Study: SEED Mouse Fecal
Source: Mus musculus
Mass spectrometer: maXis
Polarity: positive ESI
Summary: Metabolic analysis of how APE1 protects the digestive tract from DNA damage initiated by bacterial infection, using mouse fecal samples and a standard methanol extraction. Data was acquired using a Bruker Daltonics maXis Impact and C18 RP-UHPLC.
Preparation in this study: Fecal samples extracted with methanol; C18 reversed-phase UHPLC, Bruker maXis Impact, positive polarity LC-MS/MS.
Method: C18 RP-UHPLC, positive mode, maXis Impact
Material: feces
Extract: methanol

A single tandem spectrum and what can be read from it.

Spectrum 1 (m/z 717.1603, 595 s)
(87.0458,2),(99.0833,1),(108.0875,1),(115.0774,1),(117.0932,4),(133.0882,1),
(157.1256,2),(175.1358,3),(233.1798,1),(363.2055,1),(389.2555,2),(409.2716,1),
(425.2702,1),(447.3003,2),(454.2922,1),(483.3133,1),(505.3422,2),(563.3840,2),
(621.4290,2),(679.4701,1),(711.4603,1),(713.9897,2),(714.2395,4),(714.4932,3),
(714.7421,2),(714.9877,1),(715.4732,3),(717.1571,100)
Small ions: 87.0458 C4H7O2+.
